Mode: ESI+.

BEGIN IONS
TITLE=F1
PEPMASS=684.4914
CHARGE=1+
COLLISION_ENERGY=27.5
57.071 10 C4H9+
67.055 3
69.071 9 C5H9+
71.086 10 C5H11+
81.071 4 C6H9+
83.086 17 C6H11+
85.102 6 C6H13+
87.045 4
89.060 72 C4H9O2+
93.071 6 C7H9+
95.086 9 C7H11+
96.965 6
97.102 6 C7H13+
107.071 5 C4H11O3+
107.086 18 C8H11+
109.102 10 C8H13+
121.102 24
123.117 4
133.086 71 C6H13O3+
135.117 100
149.118 15
149.133 11
177.113 20 C8H17O4+
191.180 22 C14H23+
195.123 6 C8H19O5+
239.149 12 C10H23O6+
283.176 8 C12H27O7+
411.311 5
END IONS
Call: C34H70NO12+; most likely C34H66O12 as [M+NH4]+. No structure assigned. Confidence 0.70. Retention 407 s.
Ranked candidates for C34H66O12 [M+NH4]+: CC(C)CC(C)(C#CC(C)(CC(C)C)OCCOCCOCCOCCOCCO)OCCOCCOCCOCCOCCO 0.35 | something else 0.65

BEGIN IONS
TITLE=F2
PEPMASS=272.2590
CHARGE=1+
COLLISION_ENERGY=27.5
57.071 4 C4H9+
58.066 7 C3H8N+
62.061 1
71.086 3 C5H11+
81.071 1 C6H9+ (C10H25NO2 lost)
85.102 1 C6H13+ (C10H21NO2 lost)
90.056 1 C3H8NO2+ (C13H26 lost)
90.977 1
96.964 1
104.071 19 C4H10NO2+ (C12H24 lost)
109.102 1
195.138 1
212.165 1
237.186 1
254.249 1
272.259 100 C16H34NO2+ precursor
END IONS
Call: Tentatively 2-(Dodecyldimethylammonio)acetate, CCCCCCCCCCCC[N+](C)(C)CC(=O)[O-] or a related isomer (C16H33NO2, [M+H]+). Likely class: Carboxylic acids and derivatives. Confidence 0.69. Retention 410 s.
Ranked candidates for C16H33NO2 [M+H]+: 2-(Dodecyldimethylammonio)acetate, CCCCCCCCCCCC[N+](C)(C)CC(=O)[O-] 0.69 | something else 0.31

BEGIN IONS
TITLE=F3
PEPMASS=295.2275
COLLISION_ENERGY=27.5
57.071 27 C4H9+
59.050 15 C3H7O+
67.055 16 C5H7+
69.071 24 C5H9+
71.086 21 C5H11+
81.071 32 C6H9+
83.086 28 C6H11+
90.977 100
93.071 14 C7H9+
95.086 24 C7H11+
96.922 12
107.086 12 C8H11+ (C10H20O3 lost)
109.065 36 C7H9O+ (C11H22O2 lost)
109.102 12 C8H13+ (C10H18O3 lost)
123.081 17 C8H11O+ (C10H20O2 lost)
123.117 14
133.102 16 C10H13+ (C8H18O3 lost)
137.060 43 C8H9O2+ (C10H22O lost)
137.096 13 C9H13O+ (C9H18O2 lost)
141.128 13 C9H17O+ (C9H14O2 lost)
149.133 12
158.964 28
164.921 79
165.092 12 C10H13O2+ (C8H18O lost)
167.144 39 C11H19O+ (C7H12O2 lost)
259.206 13 C18H27O+ (2 H2O lost)
277.217 44 C18H29O2+ (H2O lost)
295.227 15 C18H31O3+ precursor
END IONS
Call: Composition C18H31O3+; not identified further. Confidence 0.99. Retention 402 s.

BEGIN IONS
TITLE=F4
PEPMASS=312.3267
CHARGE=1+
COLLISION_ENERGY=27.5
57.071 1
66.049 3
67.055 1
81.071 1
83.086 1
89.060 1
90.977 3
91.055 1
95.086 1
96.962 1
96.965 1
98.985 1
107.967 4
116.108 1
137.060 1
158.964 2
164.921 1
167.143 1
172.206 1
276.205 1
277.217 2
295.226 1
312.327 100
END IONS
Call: Tentative composition C20H42NO+. This spectrum alone may not be enough to confirm it. The spectrum may be mixed. Retention 410 s.

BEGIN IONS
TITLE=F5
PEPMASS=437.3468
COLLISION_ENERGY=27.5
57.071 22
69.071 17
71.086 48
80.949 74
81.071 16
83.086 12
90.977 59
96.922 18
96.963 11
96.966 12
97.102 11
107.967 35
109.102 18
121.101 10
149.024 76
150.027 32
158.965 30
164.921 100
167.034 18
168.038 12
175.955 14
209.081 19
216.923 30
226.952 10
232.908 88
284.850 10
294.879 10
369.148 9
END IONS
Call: Composition C26H46NO4+; not identified further. What was isolated is the M+1 isotope of that ion. Retention 402 s.

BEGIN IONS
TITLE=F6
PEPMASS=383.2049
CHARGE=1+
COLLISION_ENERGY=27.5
57.071 1
69.071 1
71.086 1
81.071 1
85.102 1
95.086 1 C7H11+
109.102 1
164.921 1
181.084 1
207.063 1 C9H12NaO4+ (C9H20O3 lost)
253.069 1
267.121 7 C12H20NaO5+ (C6H12O2 lost)
271.079 1
281.136 4 C13H22NaO5+ (C5H10O2 lost)
327.142 18 C14H24NaO7+ (C4H8 lost)
383.205 100 C18H32NaO7+ precursor
END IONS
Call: [M+Na]+ of C18H32O7, probably Tributyl citrate, CCCCOC(=O)CC(O)(CC(=O)OCCCC)C(=O)OCCCC. Likely class: Carboxylic acids and derivatives. Confidence 0.88. Retention 407 s.
Ranked candidates for C18H32O7 [M+Na]+: Tributyl citrate, CCCCOC(=O)CC(O)(CC(=O)OCCCC)C(=O)OCCCC 0.88 | tris(2-methylpropyl) 2-hydroxypropane-1,2,3-tricarboxylate, CC(C)COC(=O)CC(O)(CC(=O)OCC(C)C)C(=O)OCC(C)C 0.06 | something else 0.06

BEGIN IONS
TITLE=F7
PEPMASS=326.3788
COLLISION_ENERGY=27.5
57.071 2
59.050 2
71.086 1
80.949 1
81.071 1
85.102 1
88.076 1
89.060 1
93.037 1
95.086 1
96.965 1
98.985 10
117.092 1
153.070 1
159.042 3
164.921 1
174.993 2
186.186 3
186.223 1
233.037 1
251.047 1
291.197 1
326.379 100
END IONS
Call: Tentative composition C22H48N+. Retention 410 s.

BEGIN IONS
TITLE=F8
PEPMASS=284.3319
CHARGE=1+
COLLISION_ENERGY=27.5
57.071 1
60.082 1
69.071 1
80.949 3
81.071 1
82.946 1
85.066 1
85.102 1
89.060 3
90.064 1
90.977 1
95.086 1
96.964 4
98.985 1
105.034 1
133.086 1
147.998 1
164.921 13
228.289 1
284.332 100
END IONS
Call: Tentative composition C19H42N+. This spectrum alone may not be enough to confirm it. The spectrum may be mixed. Retention 405 s.

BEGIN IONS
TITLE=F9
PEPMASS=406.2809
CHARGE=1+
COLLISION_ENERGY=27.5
57.909 5
80.949 8
82.946 14
90.977 6
96.963 17
96.966 10
107.968 8
129.019 60 C5H5O4+
135.003 10
148.838 4
157.014 6 C6H5O5+
164.921 11
185.081 100 C9H13O4+
208.152 5
210.875 4
212.119 12
213.131 6
214.180 5
245.139 18 C12H21O5+ (C8H19NO2 lost)
259.155 14 C13H23O5+ (C7H17NO2 lost)
290.799 6
332.075 5
341.074 5
354.827 5
371.245 5 C20H35O6+ (H2O + NH3 lost)
END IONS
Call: C20H40NO7+; most likely C20H36O7 as [M+NH4]+. No structure assigned. A better scan would help confirm this. Confidence 0.89. Retention 409 s.
Ranked candidates for C20H36O7 [M+NH4]+: CCCCCCOC(=O)C(O)(CC(=O)OCCCC)CC(=O)OCCCC 0.16 | CCCCCCOC(=O)CC(O)(CC(=O)OCCCC)C(=O)OCCCC (in silico) 0.09 | something else 0.75

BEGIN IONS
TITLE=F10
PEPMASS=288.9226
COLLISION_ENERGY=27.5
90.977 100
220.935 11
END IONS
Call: Reads as inorganic or metal-containing ion. Confidence 0.65. Retention 404 s.

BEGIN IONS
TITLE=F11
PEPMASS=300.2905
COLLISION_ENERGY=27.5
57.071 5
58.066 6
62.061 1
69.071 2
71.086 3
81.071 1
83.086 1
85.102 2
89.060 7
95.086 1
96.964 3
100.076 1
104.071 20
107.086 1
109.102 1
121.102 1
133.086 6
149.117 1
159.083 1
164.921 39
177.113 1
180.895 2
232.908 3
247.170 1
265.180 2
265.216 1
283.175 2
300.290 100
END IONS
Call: Composition C18H38NO2+; not identified further. Retention 403 s.

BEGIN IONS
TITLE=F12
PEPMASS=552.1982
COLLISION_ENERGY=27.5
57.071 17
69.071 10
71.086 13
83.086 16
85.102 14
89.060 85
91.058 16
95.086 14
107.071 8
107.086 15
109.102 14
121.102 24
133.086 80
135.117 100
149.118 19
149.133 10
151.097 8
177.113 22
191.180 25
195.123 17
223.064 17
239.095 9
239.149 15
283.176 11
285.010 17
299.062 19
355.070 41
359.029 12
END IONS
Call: Low-mass fragments fit 133.086 C6H13O3+, 109.102 C8H13+, 107.086 C8H11+, 107.071 C4H11O3+, 95.086 C7H11+, 89.060 C4H9O2+, 85.102 C6H13+, 83.086 C6H11+, 71.086 C5H11+, 69.071 C5H9+. The spectrum may be mixed. Retention 404 s.

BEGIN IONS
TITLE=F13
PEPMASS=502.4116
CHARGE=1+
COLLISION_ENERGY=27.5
57.071 38 C4H9+
67.055 68 C5H7+
71.086 48 C5H11+
80.949 35
81.071 47 C6H9+
83.086 37 C6H11+
85.065 22 C5H9O+
89.060 36
95.086 91 C7H11+
96.963 100
96.966 32
101.060 38 C5H9O2+
109.102 82 C8H13+
113.060 37 C6H9O2+
127.112 28 C8H15O+
133.086 34
164.921 36
165.092 25 C10H13O2+
173.118 29 C9H17O3+
215.129 22 C11H19O4+
229.144 60 C12H21O4+
313.275 77 C19H37O3+ (C9H19NO3 lost)
327.254 36 C19H35O4+ (C9H21NO2 lost)
337.217 42
339.293 23
356.440 22
357.148 65
467.374 57 C28H51O5+ (H2O + NH3 lost)
END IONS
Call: Tentative composition C28H56NO6+. Likely class: Glycerolipids. Confidence 0.89. Retention 408 s.

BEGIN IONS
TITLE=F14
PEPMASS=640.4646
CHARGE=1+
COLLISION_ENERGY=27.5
57.071 12 C4H9+
69.071 12 C5H9+
71.086 8 C5H11+
81.071 6 C6H9+
83.086 15 C6H11+
85.102 7 C6H13+
87.045 5 C4H7O2+
89.060 75 C4H9O2+
93.071 6 C7H9+
95.086 11 C7H11+
96.965 4
97.102 4 C7H13+
107.071 6 C4H11O3+
107.086 17 C8H11+
109.102 14 C8H13+
121.102 27
133.086 75 C6H13O3+
135.117 100
149.118 13
149.133 14
153.128 5 C10H17O+
177.113 19 C8H17O4+
191.180 25 C14H23+
195.123 9 C8H19O5+
239.150 13 C10H23O6+
283.176 9 C12H27O7+
300.896 5
339.289 8
END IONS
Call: Tentative composition C32H66NO11+. This spectrum alone may not be enough to confirm it. Confidence 0.79. Retention 407 s.

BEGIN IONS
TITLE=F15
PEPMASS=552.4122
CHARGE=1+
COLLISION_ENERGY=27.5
57.071 14 C4H9+
69.071 10 C5H9+
71.086 15 C5H11+
73.047 10
83.086 20 C6H11+
89.060 85 C4H9O2+
91.058 25
95.086 17 C7H11+
107.086 21 C8H11+
109.102 14 C8H13+
121.102 24
133.086 71 C6H13O3+
135.117 100
149.118 12
149.133 14
153.128 9 C10H17O+
177.113 15 C8H17O4+
191.180 26 C14H23+
195.123 20 C8H19O5+
223.064 22
225.043 10
239.149 16 C10H23O6+
283.176 9 C12H27O7+
285.010 22
299.062 30
355.071 49
359.029 10
415.129 12
END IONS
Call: Tentative composition C28H58NO9+. This spectrum alone may not be enough to confirm it. Confidence 0.78. The spectrum may be mixed. Retention 409 s.
Ranked candidates for C28H54O9 [M+NH4]+: CCCCCCCCCCCCCOCCOCCOCCOCCOCCOC(=O)CCC(=O)OC (in silico) 0.10 | something else 0.90

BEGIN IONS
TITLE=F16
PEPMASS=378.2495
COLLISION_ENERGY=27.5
57.071 5 C4H9+ from *CCCC
89.060 3
96.965 11
129.019 85 C5H5O4+
157.014 10 C6H5O5+
164.921 7
185.081 100 C9H13O4+ (C9H23NO3 lost)
189.076 3
203.092 2
224.877 5
245.139 15 C12H21O5+ from *C(O)(CC(=O)OCCCC)C(=O)OCCCC
259.155 5 C13H23O5+ (C5H13NO2 lost)
END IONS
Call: [M+NH4]+ of C18H32O7, probably Tributyl citrate, CCCCOC(=O)CC(O)(CC(=O)OCCCC)C(=O)OCCCC. Likely class: Carboxylic acids and derivatives. Confidence 0.73. Retention 409 s.
Ranked candidates for C18H32O7 [M+NH4]+: Tributyl citrate, CCCCOC(=O)CC(O)(CC(=O)OCCCC)C(=O)OCCCC 0.73 | tris(2-methylpropyl) 2-hydroxypropane-1,2,3-tricarboxylate, CC(C)COC(=O)CC(O)(CC(=O)OCC(C)C)C(=O)OCC(C)C 0.05 | dibutyl 2-(1-butylperoxyethenyl)-2-hydroxybutanedioate, C=C(OOCCCC)C(O)(CC(=O)OCCCC)C(=O)OCCCC 0.03 | something else 0.19

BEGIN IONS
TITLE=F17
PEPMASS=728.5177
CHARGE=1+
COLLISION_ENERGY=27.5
57.071 12 C4H9+
69.071 8 C5H9+
71.086 11 C5H11+
81.071 4 C6H9+
83.086 15 C6H11+
85.102 7 C6H13+
87.045 6 C4H7O2+
87.081 6 C5H11O+
89.060 78 C4H9O2+
93.071 9 C7H9+
95.086 11 C7H11+
96.966 4
97.102 5 C7H13+
107.071 10 C4H11O3+
107.086 21 C8H11+
109.102 9 C8H13+
121.102 20
123.117 4
131.071 4
133.086 73 C6H13O3+
135.117 100
149.118 13
149.133 11
177.113 19 C8H17O4+
191.180 22 C14H23+
195.123 6 C8H19O5+
239.149 6
283.176 6 C12H27O7+
END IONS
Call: Tentative composition C36H74NO13+. This spectrum alone may not be enough to confirm it. Confidence 0.80. Retention 405 s.
Ranked candidates for C36H70O13 [M+NH4]+: CCCCCCCCCC(=O)OCCOCCOCCOCCOCCOCCOCCOCCOCCOCCOC(=O)CCCCC 0.12 | CCCCC(CC)C(=O)OCCOCCOCCOCCOCCOCCOCCOCCOCCOCCOC(=O)C(CC)CCCC 0.08 | CCCCCCCC(=O)OCCOCCOCCOCCOCCOCCOCCOCCOCCOCCOC(=O)C(CC)CCCC 0.04 | something else 0.76

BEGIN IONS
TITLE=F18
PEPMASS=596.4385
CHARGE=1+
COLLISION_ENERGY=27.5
57.071 12 C4H9+
69.071 8 C5H9+
71.086 8 C5H11+
83.086 18 C6H11+
85.102 7 C6H13+
87.045 4 C4H7O2+
87.081 4 C5H11O+
89.060 79 C4H9O2+
93.071 8 C7H9+
95.086 9 C7H11+
96.965 9
97.102 6 C7H13+
107.071 6 C4H11O3+
107.086 18 C8H11+
109.102 10 C8H13+
121.102 23
133.086 65 C6H13O3+
135.117 100
149.118 15
149.133 16
151.097 5 C6H15O4+
153.127 6 C10H17O+
177.113 18 C8H17O4+
191.180 25 C14H23+
195.123 12 C8H19O5+
209.191 5 C14H25O+
239.149 16 C10H23O6+
283.175 12 C12H27O7+
END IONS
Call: Tentative composition C30H62NO10+. Confidence 0.52. Retention 407 s.

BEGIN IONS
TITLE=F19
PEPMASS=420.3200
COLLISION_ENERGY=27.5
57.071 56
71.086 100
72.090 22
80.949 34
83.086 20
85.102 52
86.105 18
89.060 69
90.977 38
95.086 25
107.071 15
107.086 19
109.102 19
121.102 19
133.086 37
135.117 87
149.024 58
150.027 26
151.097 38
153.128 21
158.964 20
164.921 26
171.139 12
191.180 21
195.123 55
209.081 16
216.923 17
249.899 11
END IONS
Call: Tentatively Diisononyl phthalate, CC(C)CCCCCCOC(=O)c1ccccc1C(=O)OCCCCCCC(C)C or a related isomer (C26H42O4, [M+H]+). Likely class: Benzene and substituted derivatives. What was isolated is the M+1 isotope of that ion. Confidence 0.52. The spectrum may be mixed. Retention 405 s.

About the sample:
Organism: Homo sapiens
Mass spectrometer: Thermo Q Exactive Orbitrap
This injection: clinical group: healthy; material: adipose tissue; extract: hexane phase (neutral lipids); chromatography: Reversed phase; Thermo Accucore C18 (150 x 2.1mm,2.6um); sample source: Abdominal WAT; extraction phase: HEX
Study: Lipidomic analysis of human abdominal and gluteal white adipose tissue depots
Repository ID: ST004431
